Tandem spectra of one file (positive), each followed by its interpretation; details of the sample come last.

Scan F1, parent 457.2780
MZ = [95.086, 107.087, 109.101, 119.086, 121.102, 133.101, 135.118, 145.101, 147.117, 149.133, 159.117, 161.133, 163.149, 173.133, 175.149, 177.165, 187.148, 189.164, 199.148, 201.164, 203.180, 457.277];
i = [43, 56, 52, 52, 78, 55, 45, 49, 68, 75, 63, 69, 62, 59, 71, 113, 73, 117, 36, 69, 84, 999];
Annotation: [M+Na]+ of C22H42O8; a weak lead is Bis[2-(2-butoxyethoxy)ethyl] hexandioate, CCCCOCCOCCOC(=O)CCCCC(=O)OCCOCCOCCCC or something close to it. This ion alone may not settle the call. RT 389 s.
Annotated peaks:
95.086 C7H11+
107.087 C8H11+
109.101 C8H13+
119.086 C9H11+
121.102 C9H13+
133.101 C10H13+
135.118 C10H15+
145.101 C11H13+
147.117 C11H15+
149.133 C11H17+
159.117 C12H15+
161.133 C12H17+
163.149 C12H19+
173.133 C13H17+
175.149 C13H19+
177.165 C13H21+
187.148 C14H19+
189.164 C14H21+
199.148 C15H19+
203.180 C15H23+
457.277 C22H42NaO8+ precursor

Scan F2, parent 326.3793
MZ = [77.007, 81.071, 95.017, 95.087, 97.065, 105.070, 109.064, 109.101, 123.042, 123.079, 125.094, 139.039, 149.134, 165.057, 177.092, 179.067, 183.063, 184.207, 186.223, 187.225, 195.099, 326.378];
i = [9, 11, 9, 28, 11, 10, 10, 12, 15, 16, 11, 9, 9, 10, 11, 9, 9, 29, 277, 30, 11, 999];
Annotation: [M]+ of C22H48N; a weak lead is Didecyl-dimethylammonium, CCCCCCCCCC[N+](C)(C)CCCCCCCCCC or something close to it. RT 446 s.
Ranked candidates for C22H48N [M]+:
Didecyl-dimethylammonium, CCCCCCCCCC[N+](C)(C)CCCCCCCCCC 58%
something else 42%
Annotated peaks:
184.207 C12H26N+ loss of C10H22
186.223 C12H28N+ loss of C10H20
326.378 C22H48N+ precursor

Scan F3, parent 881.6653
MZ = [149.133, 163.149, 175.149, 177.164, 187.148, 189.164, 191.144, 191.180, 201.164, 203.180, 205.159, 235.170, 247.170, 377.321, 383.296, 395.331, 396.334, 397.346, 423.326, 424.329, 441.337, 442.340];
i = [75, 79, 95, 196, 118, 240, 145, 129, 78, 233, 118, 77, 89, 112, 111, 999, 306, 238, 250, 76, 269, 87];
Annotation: Ion formula probably C58H89O6+. RT 460 s.
Ranked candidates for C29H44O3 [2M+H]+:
CC1C(=O)CCC2(C)C1CCC1(C)C2CC=C2C3CC(C)(C)CCC3(C(=O)O)CCC21C 21%
C=C1CCC2(C(=O)O)CCC3(C)C(=CCC4C5(C)CCC(O)C(C)C5CCC43C)C2C1C 5%
something else 74%
Annotated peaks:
149.133 C11H17+
163.149 C12H19+
175.149 C13H19+
177.164 C13H21+
187.148 C14H19+
189.164 C14H21+
191.144 C13H19O+
191.180 C14H23+
201.164 C15H21+
203.180 C15H23+
205.159 C14H21O+
235.170 C15H23O2+
247.170 C16H23O2+
377.321 C28H41+
383.296 C26H39O2+
395.331 C28H43O+
397.346 C28H45O+
423.326 C29H43O2+
441.337 C29H45O3+

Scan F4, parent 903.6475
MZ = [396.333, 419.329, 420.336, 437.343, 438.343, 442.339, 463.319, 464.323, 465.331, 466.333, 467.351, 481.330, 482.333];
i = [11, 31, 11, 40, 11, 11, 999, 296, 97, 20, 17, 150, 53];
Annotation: Ion formula probably C58H88NaO6+. RT 459 s.
Annotated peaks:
465.331 C29H46NaO3+

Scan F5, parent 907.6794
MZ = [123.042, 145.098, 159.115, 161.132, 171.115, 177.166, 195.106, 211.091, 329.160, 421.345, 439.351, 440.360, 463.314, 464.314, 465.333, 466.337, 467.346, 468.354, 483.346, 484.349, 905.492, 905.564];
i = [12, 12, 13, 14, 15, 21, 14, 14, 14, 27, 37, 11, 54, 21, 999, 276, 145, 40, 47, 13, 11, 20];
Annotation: Ion formula probably C58H92NaO6+. RT 440 s.

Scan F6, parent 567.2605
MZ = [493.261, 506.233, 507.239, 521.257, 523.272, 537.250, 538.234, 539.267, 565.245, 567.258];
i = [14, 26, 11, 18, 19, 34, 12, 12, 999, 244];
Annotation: Tentative formulas, best first: C32H39O9+ 0.55. If right, neutral C32H38O9, [M+H]+. RT 414 s.

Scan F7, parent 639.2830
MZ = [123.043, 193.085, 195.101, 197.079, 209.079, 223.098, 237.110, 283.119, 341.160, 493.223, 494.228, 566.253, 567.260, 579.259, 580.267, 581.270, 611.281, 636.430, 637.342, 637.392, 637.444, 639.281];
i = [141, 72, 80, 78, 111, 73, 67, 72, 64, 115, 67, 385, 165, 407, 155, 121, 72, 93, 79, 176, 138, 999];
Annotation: Losses from the precursor: C2H4O2 to 579.259, C6H10O4 to 493.223. RT 453 s.

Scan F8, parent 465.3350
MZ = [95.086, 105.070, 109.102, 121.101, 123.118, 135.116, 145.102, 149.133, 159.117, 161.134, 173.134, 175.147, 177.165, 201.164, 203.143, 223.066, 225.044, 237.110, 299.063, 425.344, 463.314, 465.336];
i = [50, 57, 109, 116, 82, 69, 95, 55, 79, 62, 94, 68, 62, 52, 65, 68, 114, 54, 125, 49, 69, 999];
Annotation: By mass alone: 159.117 C12H15+, 149.133 C11H17+, 145.102 C11H13+, 123.118 C9H15+, 109.102 C8H13+, 95.086 C7H11+. RT 454 s.

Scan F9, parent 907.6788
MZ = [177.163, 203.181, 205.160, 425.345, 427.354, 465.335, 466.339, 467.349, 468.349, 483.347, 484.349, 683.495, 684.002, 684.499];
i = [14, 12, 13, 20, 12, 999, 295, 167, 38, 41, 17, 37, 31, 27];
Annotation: Ion formula probably C58H92NaO6+. RT 393 s.
Annotated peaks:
467.349 C29H48NaO3+

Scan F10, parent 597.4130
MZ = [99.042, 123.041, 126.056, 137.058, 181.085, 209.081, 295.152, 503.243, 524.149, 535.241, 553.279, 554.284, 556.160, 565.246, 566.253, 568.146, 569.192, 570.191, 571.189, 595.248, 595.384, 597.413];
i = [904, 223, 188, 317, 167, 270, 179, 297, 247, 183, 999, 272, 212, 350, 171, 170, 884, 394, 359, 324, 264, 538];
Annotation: Ion formula probably C35H58NaO6+. A better scan would help confirm this. Much of the strong signal is not assigned to this ion. RT 451 s.

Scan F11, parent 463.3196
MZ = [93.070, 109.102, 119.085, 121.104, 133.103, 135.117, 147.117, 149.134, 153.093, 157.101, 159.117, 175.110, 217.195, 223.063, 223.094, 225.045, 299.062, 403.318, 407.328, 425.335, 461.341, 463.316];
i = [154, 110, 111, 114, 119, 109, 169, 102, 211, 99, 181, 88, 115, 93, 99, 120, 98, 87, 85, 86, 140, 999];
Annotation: By mass alone: 149.134 C11H17+, 109.102 C8H13+, 93.070 C7H9+. RT 462 s.

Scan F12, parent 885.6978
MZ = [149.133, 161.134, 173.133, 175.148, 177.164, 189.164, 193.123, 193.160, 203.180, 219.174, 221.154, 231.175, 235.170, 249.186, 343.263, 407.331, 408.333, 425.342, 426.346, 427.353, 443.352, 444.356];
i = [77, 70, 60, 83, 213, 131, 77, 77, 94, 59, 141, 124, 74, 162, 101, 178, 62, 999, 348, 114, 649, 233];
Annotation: Ion formula probably C58H93O6+. RT 391 s.
Annotated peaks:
149.133 C11H17+
161.134 C12H17+
173.133 C13H17+
175.148 C13H19+
177.164 C13H21+
189.164 C14H21+
193.123 C12H17O2+
193.160 C13H21O+
203.180 C15H23+
219.174 C15H23O+
221.154 C14H21O2+
231.175 C16H23O+
235.170 C15H23O2+
249.186 C16H25O2+
343.263 C23H35O2+
407.331 C29H43O+
425.342 C29H45O2+
443.352 C29H47O3+

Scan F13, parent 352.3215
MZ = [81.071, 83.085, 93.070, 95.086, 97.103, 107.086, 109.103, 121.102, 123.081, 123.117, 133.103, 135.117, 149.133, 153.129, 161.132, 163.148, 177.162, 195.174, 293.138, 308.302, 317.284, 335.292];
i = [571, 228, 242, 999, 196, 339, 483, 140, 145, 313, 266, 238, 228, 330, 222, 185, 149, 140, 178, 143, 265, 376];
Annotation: A weak lead: FA 22:3, C22H38O2, [M+NH4]+. RT 456 s.
Annotated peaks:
81.071 C6H9+
83.085 C6H11+
93.070 C7H9+
95.086 C7H11+
97.103 C7H13+
107.086 C8H11+
109.103 C8H13+
121.102 C9H13+
123.081 C8H11O+
123.117 C9H15+
133.103 C10H13+
135.117 C10H15+
149.133 C11H17+
153.129 C10H17O+ loss of C12H25NO
161.132 C12H17+ loss of C10H25NO2
163.148 C12H19+ loss of C10H23NO2
195.174 C13H23O+ loss of C9H19NO
317.284 C22H37O+ loss of H2O + NH3

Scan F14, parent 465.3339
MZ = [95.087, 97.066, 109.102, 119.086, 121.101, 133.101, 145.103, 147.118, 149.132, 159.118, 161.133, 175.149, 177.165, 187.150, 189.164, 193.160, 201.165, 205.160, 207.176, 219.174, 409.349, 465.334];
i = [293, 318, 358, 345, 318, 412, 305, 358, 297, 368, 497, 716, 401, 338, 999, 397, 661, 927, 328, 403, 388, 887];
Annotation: Likely formula C29H46O3 ([M+Na]+, ion C29H46NaO3+). RT 393 s.
Annotated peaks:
95.087 C7H11+
97.066 C6H9O+
109.102 C8H13+
119.086 C9H11+
121.101 C9H13+
133.101 C10H13+
145.103 C11H13+
147.118 C11H15+
149.132 C11H17+
159.118 C12H15+
161.133 C12H17+
175.149 C13H19+
177.165 C13H21+
187.150 C14H19+
189.164 C14H21+
193.160 C13H21O+
201.165 C15H21+
205.160 C14H21O+
207.176 C14H23O+
465.334 C29H46NaO3+ precursor

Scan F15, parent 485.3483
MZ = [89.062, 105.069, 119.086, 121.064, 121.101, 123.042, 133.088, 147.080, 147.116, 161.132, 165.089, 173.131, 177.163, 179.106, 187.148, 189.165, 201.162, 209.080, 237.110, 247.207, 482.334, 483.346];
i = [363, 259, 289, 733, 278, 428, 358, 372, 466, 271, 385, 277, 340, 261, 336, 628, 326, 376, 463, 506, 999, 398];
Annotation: Ion formula probably C27H49O7+. A better scan would help confirm this. RT 424 s.

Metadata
Organism: Ceratotherium simum simum
Acquired on: maXis
Study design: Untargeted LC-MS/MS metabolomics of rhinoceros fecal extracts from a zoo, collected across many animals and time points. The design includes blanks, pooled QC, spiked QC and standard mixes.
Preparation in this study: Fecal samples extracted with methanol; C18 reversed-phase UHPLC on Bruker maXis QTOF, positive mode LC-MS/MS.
Material: feces
Extract: methanol
Method: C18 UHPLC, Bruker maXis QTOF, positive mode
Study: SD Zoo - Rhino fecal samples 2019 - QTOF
Keywords: rhino, transition, fecal metabolome
